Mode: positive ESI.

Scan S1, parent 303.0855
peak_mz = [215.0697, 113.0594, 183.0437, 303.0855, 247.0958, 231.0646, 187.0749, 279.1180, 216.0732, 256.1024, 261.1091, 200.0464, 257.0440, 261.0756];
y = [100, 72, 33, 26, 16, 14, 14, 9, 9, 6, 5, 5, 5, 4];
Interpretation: Tentatively COc1cc(C=O)cc(-c2cc(C=O)cc(OC)c2O)c1O or a related isomer (C16H14O6, [M+H]+). Confidence 0.51. tR 242 s.
Structure candidates for C16H14O6 [M+H]+, most likely first: COc1cc(C=O)cc(-c2cc(C=O)cc(OC)c2O)c1O: 0.42; other: 0.58
Annotated peaks: 303.0855 = C16H15O6+ precursor; 257.0440 = C14H9O5+ (C2H6O lost); 247.0958 = C14H15O4+ (C2O2 lost); 231.0646 = C13H11O4+ (C3H4O2 lost); 215.0697 = C13H11O3+ (C3H4O3 lost); 187.0749 = C12H11O2+; 183.0437 = C12H7O2+; 113.0594 = C6H9O2+

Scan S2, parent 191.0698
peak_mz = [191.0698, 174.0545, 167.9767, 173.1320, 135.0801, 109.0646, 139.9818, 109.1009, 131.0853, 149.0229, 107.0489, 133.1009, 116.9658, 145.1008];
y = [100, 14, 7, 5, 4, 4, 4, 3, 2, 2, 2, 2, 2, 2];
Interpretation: Tentative composition C11H11O3+. A better scan would help confirm this. tR 243 s.

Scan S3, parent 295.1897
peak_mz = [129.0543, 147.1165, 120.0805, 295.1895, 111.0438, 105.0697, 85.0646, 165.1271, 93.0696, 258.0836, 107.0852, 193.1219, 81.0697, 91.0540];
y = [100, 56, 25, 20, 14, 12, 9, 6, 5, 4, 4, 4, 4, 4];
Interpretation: Tentative formulas, best first: C17H27O4+ (79% of fragment height). If right, neutral C17H26O4, [M+H]+. Under C17H27O4+: main product ions: 193.1219 C12H17O2+, 165.1271 C11H17O+, 147.1165 C11H15+, 129.0543 C6H9O3+, 111.0438 C6H7O2+, 107.0852 C8H11+, 105.0697 C8H9+, 93.0696 C7H9+, 85.0646 C5H9O+, 81.0697 C6H9+. tR 243 s.

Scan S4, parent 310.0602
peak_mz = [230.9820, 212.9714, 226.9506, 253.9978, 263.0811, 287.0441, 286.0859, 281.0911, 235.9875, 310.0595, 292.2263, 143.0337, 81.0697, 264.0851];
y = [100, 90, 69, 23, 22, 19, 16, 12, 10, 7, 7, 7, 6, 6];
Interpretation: Reads as inorganic or metal-containing ion. Confidence 0.80. tR 244 s.

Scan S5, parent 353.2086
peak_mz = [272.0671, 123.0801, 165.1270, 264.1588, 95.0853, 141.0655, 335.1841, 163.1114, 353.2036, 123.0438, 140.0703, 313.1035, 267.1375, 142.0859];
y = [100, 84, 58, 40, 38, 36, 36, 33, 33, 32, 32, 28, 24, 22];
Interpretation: Tentative composition C21H30NaO3+. This ion alone may not settle the call. tR 244 s.

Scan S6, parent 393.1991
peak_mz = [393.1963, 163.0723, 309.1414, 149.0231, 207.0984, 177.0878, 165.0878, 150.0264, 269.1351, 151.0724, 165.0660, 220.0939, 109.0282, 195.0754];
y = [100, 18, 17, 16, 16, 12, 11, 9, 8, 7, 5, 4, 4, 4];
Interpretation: By mass alone: 109.0282 C6H5O2+. tR 245 s.

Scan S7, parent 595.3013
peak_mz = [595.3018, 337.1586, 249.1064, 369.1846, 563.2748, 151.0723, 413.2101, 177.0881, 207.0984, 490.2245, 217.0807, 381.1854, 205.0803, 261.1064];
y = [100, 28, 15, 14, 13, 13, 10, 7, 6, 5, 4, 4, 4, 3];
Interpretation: Tentative composition C36H44NaO6+. This ion alone may not settle the call. Confidence 0.79. tR 245 s.
Annotated peaks: 595.3018 = C36H44NaO6+ precursor; 563.2748 = C35H40NaO5+ (CH4O lost); 413.2101 = C28H29O3+; 369.1846 = C26H25O2+; 337.1586 = C25H21O+; 207.0984 = C10H16NaO3+; 177.0881 = C9H14NaO2+; 151.0723 = C7H12NaO2+

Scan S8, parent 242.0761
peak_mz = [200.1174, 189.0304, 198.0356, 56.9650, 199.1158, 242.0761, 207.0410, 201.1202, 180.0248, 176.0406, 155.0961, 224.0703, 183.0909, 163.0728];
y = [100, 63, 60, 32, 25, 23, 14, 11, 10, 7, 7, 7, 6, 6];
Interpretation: Not annotated. tR 245 s.

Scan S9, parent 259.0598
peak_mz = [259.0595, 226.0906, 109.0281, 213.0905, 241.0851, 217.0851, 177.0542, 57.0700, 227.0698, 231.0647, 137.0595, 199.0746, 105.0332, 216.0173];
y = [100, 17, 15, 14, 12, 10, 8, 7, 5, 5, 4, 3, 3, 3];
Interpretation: Ion formula C14H11O5+; adduct and structure open. A better scan would help confirm this. tR 245 s.

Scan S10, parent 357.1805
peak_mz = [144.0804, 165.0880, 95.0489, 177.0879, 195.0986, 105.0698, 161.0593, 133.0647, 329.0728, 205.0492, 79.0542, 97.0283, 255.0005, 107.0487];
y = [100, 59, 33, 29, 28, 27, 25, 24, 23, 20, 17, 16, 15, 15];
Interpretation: Tentative composition C20H25N2O4+. A better scan would help confirm this. Confidence 0.75. tR 246 s.
Annotated peaks: 205.0492 = C11H9O4+; 161.0593 = C10H9O2+; 144.0804 = C10H10N+; 133.0647 = C9H9O+; 107.0487 = C7H7O+; 105.0698 = C8H9+; 97.0283 = C5H5O2+; 95.0489 = C6H7O+; 79.0542 = C6H7+

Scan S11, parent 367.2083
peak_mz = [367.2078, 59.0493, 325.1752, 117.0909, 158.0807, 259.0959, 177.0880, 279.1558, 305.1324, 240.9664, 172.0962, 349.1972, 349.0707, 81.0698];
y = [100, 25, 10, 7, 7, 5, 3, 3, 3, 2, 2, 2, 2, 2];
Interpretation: C18H32NaO6+; most likely C18H32O6 as [M+Na]+. No structure assigned. A better scan would help confirm this. Confidence 0.90. tR 246 s.
Annotated peaks: 367.2078 = C18H32NaO6+ precursor; 349.1972 = C18H30NaO5+ (H2O lost); 279.1558 = C14H24NaO4+ (C4H8O2 lost); 177.0880 = C9H14NaO2+; 117.0909 = C6H13O2+; 81.0698 = C6H9+; 59.0493 = C3H7O+

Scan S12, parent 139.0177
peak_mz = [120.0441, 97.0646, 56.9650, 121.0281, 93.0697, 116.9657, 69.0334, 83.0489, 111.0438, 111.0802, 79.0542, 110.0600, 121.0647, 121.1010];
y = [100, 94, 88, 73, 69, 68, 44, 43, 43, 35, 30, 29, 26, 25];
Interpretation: Probably not a sample metabolite as such: calcium adduct ion, CaC4H7N2O+. A better scan would help confirm this. Confidence 0.77. tR 247 s.

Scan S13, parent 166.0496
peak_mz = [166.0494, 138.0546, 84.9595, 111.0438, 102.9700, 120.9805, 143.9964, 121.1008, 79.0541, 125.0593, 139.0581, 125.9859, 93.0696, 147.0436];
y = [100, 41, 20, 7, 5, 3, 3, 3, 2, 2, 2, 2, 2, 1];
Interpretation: Tentative composition C8H8NO3+. Confidence 0.86. tR 249 s.
Annotated peaks: 166.0494 = C8H8NO3+ precursor; 138.0546 = C7H8NO2+ (CO lost); 111.0438 = C6H7O2+ (C2HNO lost); 79.0541 = C6H7+ (C2HNO3 lost)

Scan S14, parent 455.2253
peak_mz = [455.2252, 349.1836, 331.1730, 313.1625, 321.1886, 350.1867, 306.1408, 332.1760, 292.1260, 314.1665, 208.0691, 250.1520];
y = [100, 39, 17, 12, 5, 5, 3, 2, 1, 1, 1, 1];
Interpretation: Tentatively CC(C)CC1NC(=O)C(C)N(C)C(=O)CNC(=O)C(C(O)c2ccccc2)N(C)C1=O or a related isomer (C22H32N4O5, [M+Na]+). Confidence 0.52. tR 249 s.
Structure candidates for C22H32N4O5 [M+Na]+, most likely first: CC(C)CC1NC(=O)C(C)N(C)C(=O)CNC(=O)C(C(O)c2ccccc2)N(C)C1=O: 0.52; other: 0.48
Annotated peaks: 455.2252 = C22H32N4NaO5+ precursor; 349.1836 = C15H26N4NaO4+; 331.1730 = C15H24N4NaO3+; 321.1886 = C14H26N4NaO3+; 313.1625 = C15H22N4NaO2+; 306.1408 = C13H21N3NaO4+

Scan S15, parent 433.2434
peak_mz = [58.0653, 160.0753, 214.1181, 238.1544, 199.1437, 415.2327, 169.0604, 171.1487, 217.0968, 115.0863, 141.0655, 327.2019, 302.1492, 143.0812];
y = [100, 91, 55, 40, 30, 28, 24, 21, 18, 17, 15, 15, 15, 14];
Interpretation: Tentatively CC(C)CC1NC(=O)C(C)N(C)C(=O)CNC(=O)C(C(O)c2ccccc2)N(C)C1=O or a related isomer (C22H32N4O5, [M+H]+). Class: Carboxylic acids and derivatives. Confidence 0.66. tR 249 s.
Structure candidates for C22H32N4O5 [M+H]+, most likely first: CC(C)CC1NC(=O)C(C)N(C)C(=O)CNC(=O)C(C(O)c2ccccc2)N(C)C1=O: 0.66; other: 0.34
Annotated peaks: 415.2327 = C22H31N4O4+ (H2O lost); 327.2019 = C15H27N4O4+; 302.1492 = C16H20N3O3+; 238.1544 = C12H20N3O2+; 217.0968 = C12H13N2O2+; 214.1181 = C9H16N3O3+; 199.1437 = C10H19N2O2+; 171.1487 = C9H19N2O+; 169.0604 = C7H9N2O3+; 160.0753 = C10H10NO+; 143.0812 = C6H11N2O2+; 141.0655 = C6H9N2O2+; 115.0863 = C5H11N2O+; 58.0653 = C3H8N+

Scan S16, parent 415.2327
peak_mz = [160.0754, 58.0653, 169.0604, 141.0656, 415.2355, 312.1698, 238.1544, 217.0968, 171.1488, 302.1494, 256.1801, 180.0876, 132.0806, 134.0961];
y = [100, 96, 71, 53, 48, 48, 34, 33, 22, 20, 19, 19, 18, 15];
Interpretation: Tentatively Tentoxin, CC(C)CC1NC(=O)C(C)N(C)C(=O)CNC(=O)C(=Cc2ccccc2)N(C)C1=O or a related isomer (C22H30N4O4, [M+H]+). Class: Carboxylic acids and derivatives. Confidence 0.67. tR 250 s.
Structure candidates for C22H30N4O4 [M+H]+, most likely first: Tentoxin, CC(C)CC1NC(=O)C(C)N(C)C(=O)CNC(=O)C(=Cc2ccccc2)N(C)C1=O: 0.67; other: 0.33
Annotated peaks: 415.2355 = C22H31N4O4+ precursor; 312.1698 = C18H22N3O2+; 302.1494 = C16H20N3O3+; 256.1801 = C16H22N3+; 238.1544 = C12H20N3O2+; 217.0968 = C12H13N2O2+; 171.1488 = C9H19N2O+; 169.0604 = C7H9N2O3+; 160.0754 = C10H10NO+; 141.0656 = C6H9N2O2+; 134.0961 = C9H12N+; 132.0806 = C9H10N+; 58.0653 = C3H8N+

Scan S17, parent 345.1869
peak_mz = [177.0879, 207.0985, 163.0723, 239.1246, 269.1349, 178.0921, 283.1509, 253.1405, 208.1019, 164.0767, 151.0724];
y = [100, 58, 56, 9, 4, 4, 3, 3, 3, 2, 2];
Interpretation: Tentative composition C13H25N6O5+. This ion alone may not settle the call. Confidence 0.58. tR 250 s.
Annotated peaks: 269.1349 = C10H17N6O3+ (C3H8O2 lost); 239.1246 = C9H15N6O2+; 177.0879 = C7H9N6+; 163.0723 = C6H7N6+

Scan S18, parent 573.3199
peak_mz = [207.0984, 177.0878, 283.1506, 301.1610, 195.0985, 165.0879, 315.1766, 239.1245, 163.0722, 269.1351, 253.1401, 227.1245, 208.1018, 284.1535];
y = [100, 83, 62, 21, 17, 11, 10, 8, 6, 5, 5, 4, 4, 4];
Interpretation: Tentative composition C36H45O6+. This ion alone may not settle the call. Much of the strong signal is not assigned to this ion. tR 251 s.

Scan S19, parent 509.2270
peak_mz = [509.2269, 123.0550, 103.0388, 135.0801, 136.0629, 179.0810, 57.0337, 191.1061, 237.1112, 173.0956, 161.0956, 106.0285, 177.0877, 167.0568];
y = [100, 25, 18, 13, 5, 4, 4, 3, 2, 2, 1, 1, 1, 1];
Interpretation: Tentative composition C28H33N2O7+. Confidence 0.61. tR 252 s.
Structure candidates for C28H33N2O7 [M]+, most likely first: CC(C)(c1ccc(OCC(O)COC=O)cc1)c1ccc(OCC(O)C[n+]2cccc(C(N)=O)c2)cc1 (in silico): 0.18; other: 0.82
Annotated peaks: 509.2269 = C28H33N2O7+ precursor; 237.1112 = C13H17O4+; 191.1061 = C12H15O2+; 179.0810 = C9H11N2O2+; 173.0956 = C12H13O+; 161.0956 = C11H13O+; 136.0629 = C7H8N2O+•; 135.0801 = C9H11O+; 123.0550 = C6H7N2O+; 106.0285 = C6H4NO+; 103.0388 = C4H7O3+; 57.0337 = C3H5O+

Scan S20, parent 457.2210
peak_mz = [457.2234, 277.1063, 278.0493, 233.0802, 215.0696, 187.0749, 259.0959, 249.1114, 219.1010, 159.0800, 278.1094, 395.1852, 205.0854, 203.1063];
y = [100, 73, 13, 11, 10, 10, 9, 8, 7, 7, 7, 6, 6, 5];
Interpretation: Ion formula C26H33O7+; adduct and structure open. A better scan would help confirm this. Confidence 0.97. tR 253 s.
Annotated peaks: 457.2234 = C26H33O7+ precursor; 395.1852 = C24H27O5+ (C2H6O2 lost); 277.1063 = C15H17O5+; 259.0959 = C15H15O4+; 249.1114 = C14H17O4+; 233.0802 = C13H13O4+; 219.1010 = C13H15O3+; 215.0696 = C13H11O3+; 205.0854 = C12H13O3+; 203.1063 = C13H15O2+; 187.0749 = C12H11O2+; 159.0800 = C11H11O+

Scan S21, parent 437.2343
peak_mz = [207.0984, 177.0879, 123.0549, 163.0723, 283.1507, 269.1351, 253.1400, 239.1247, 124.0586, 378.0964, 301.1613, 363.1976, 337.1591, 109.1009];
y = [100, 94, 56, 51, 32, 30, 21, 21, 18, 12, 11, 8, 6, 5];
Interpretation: By mass alone: 123.0549 C6H7N2O+, 109.1009 C8H13+. tR 253 s.

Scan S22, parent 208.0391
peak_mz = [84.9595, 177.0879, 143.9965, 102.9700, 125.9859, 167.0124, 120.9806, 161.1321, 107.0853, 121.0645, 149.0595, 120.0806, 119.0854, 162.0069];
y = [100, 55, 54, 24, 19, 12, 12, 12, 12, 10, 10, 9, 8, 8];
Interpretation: Not annotated. tR 253 s.

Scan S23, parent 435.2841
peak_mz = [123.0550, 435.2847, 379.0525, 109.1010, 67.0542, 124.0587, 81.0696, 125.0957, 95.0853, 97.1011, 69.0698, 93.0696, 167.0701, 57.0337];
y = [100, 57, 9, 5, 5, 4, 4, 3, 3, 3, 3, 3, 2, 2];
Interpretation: Tentative composition C24H39N2O5+. This ion alone may not settle the call. Confidence 0.56. tR 254 s.
Annotated peaks: 435.2847 = C24H39N2O5+ precursor; 123.0550 = C6H7N2O+; 109.1010 = C8H13+; 81.0696 = C6H9+; 67.0542 = C5H7+

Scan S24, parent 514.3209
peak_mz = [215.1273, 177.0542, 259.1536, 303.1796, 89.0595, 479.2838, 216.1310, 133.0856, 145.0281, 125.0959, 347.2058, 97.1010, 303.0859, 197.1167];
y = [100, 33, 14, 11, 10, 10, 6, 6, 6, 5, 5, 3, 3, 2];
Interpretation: C23H48NO11+; most likely C23H44O11 as [M+NH4]+. No structure assigned. Confidence 0.85. tR 254 s.
Structure candidates for C23H44O11 [M+NH4]+, most likely first: O=C(O)CCCCCCCC(=O)OCCOCCOCCOCCOCCOCCOCCO (in silico): 0.15; O=C(CCCCCCCC(=O)OCCOCCOCCOCCO)OCCOCCOCCO (in silico): 0.07; other: 0.78
Annotated peaks: 479.2838 = C23H43O10+ (H2O + NH3 lost); 259.1536 = C13H23O5+; 215.1273 = C11H19O4+; 177.0542 = C10H9O3+; 145.0281 = C9H5O2+; 133.0856 = C6H13O3+; 125.0959 = C8H13O+; 89.0595 = C4H9O2+

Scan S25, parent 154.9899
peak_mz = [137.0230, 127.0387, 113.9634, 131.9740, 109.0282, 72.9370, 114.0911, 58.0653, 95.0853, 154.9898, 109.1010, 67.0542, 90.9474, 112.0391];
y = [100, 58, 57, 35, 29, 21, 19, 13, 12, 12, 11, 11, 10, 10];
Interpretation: Probably not a sample metabolite as such: iron adduct ion, FeC4H7N2O+. A better scan would help confirm this. Confidence 0.91. tR 255 s.

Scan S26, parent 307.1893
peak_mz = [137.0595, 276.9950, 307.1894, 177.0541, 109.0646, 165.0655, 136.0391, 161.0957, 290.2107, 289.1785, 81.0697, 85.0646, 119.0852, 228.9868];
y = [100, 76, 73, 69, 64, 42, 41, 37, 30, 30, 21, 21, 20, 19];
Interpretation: Tentative composition C18H27O4+. Confidence 0.63. tR 256 s.
Annotated peaks: 307.1894 = C18H27O4+ precursor; 289.1785 = C18H25O3+ (H2O lost); 177.0541 = C10H9O3+; 161.0957 = C11H13O+; 137.0595 = C8H9O2+; 119.0852 = C9H11+; 109.0646 = C7H9O+; 85.0646 = C5H9O+; 81.0697 = C6H9+

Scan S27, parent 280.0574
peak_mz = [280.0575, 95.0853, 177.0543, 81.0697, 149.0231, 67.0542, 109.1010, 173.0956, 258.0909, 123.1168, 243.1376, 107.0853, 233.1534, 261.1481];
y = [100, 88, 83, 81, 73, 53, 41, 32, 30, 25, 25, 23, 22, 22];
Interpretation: Ion formula C14H11NNaO4+; adduct and structure open. This ion alone may not settle the call. tR 257 s.

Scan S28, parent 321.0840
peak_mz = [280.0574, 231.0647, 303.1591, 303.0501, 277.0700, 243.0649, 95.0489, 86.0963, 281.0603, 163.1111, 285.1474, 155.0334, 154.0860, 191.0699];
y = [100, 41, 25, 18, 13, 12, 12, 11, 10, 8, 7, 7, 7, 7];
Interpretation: By mass alone: 155.0334 C7H7O4+, 154.0860 C8H12NO2+, 95.0489 C6H7O+, 86.0963 C5H12N+. tR 258 s.

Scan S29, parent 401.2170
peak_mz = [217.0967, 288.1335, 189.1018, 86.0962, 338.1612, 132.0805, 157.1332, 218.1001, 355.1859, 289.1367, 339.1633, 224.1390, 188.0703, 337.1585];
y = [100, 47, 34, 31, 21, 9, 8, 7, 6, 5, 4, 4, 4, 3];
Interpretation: Tentatively CC(C)CC1NC(=O)C(C)NC(=O)CNC(=O)C(=Cc2ccccc2)N(C)C1=O or a related isomer (C21H28N4O4, [M+H]+). Class: Carboxylic acids and derivatives. Confidence 0.51. tR 258 s.
Structure candidates for C21H28N4O4 [M+H]+, most likely first: CC(C)CC1NC(=O)C(C)NC(=O)CNC(=O)C(=Cc2ccccc2)N(C)C1=O: 0.22; CCC(C)C1NC(=O)C(C)NC(=O)CNC(=O)C(=Cc2ccccc2)N(C)C1=O (in silico): 0.03; other: 0.75
Annotated peaks: 338.1612 = C20H22N2O3+•; 288.1335 = C15H18N3O3+; 224.1390 = C11H18N3O2+; 217.0967 = C12H13N2O2+; 189.1018 = C11H13N2O+; 157.1332 = C8H17N2O+; 132.0805 = C9H10N+; 86.0962 = C5H12N+

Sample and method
Acquired on: Q Exactive
Run type: medium control
Extract: ethyl acetate
Method: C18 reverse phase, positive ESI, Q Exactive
Material: fungal culture extract
Time: 3 weeks
Title: Chemical and Genetic Fungal Diversity
